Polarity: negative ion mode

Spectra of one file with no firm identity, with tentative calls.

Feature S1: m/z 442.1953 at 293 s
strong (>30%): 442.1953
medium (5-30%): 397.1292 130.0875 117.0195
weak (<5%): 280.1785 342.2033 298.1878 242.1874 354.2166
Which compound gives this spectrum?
The ion is C25H29O7-. What was isolated is the M+1 isotope of that ion.

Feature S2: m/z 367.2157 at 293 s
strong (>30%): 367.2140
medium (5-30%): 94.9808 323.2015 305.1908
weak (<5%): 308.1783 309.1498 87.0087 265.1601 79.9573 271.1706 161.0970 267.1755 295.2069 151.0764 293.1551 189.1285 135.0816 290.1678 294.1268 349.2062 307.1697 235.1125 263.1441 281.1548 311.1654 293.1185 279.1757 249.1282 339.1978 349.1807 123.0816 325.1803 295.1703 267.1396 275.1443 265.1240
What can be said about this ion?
By mass alone: 151.0764 C9H11O2-, 135.0816 C9H11O-, 123.0816 C8H11O-, 87.0087 C3H3O3-. Formula candidates: C19H32N2O3P- (88% of fragment height).

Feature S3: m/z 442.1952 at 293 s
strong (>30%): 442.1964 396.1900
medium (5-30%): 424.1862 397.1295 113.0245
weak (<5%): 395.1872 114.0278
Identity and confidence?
The ion is C25H29O7-. What was isolated is the M+1 isotope of that ion.

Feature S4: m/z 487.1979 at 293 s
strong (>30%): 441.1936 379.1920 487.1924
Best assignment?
Best ion formula, uncertain: C26H31O9-.

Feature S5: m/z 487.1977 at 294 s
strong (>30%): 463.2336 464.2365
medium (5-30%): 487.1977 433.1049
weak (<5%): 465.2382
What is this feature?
Best ion formula, uncertain: C26H31O9-. A better scan would help confirm this. Some main peaks are unassigned, so the spectrum may be mixed.

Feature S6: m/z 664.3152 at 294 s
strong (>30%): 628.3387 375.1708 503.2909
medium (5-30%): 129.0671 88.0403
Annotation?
Precursor loses HCl to 628.3387. By mass alone: 129.0671 C5H9N2O2-, 88.0403 C3H6NO2-.

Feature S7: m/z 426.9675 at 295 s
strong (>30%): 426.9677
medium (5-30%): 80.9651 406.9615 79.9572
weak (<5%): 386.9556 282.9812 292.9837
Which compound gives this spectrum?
Reads as inorganic or metal-containing ion.

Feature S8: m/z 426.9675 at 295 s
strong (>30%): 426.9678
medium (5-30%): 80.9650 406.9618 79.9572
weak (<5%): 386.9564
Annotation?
Reads as inorganic or metal-containing ion.

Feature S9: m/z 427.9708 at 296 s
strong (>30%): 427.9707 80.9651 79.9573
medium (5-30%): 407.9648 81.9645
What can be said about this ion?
Reads as inorganic or metal-containing ion.

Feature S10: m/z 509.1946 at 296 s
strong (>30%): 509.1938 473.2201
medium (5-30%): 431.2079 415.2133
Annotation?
The ion is C26H34ClO8-.

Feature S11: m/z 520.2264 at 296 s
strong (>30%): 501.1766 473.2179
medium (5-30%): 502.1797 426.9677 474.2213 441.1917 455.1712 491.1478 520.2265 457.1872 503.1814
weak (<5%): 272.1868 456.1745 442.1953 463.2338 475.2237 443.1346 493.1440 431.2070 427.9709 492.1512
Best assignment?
Best ion formula, uncertain: C27H35O10-. What was isolated is the M+1 isotope of that ion.

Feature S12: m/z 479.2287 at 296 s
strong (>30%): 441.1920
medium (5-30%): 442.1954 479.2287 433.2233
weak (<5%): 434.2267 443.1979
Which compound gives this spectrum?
The ion is C25H35O9-. A better scan would help confirm this.

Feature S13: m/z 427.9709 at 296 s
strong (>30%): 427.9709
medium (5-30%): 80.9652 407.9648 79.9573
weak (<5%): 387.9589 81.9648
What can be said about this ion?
Reads as inorganic or metal-containing ion.

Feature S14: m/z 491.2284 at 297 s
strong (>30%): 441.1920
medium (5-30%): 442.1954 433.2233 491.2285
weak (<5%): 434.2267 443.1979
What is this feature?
The ion is C26H35O9-. A better scan would help confirm this.
Peak formulas, by exact mass: m/z 433.2233 C24H33O7- loss of C2H2O2; m/z 441.1920 C25H29O7- loss of CH6O2; m/z 491.2285 C26H35O9- precursor

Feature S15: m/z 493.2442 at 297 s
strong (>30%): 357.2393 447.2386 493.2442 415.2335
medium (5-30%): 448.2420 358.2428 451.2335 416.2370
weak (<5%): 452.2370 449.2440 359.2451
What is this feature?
The ion is C26H37O9-. This ion alone may not settle the call.

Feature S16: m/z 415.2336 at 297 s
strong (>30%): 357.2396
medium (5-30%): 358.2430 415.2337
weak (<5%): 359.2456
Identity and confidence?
The ion is C21H35O8-. A better scan would help confirm this. Some main peaks are unassigned, so the spectrum may be mixed.
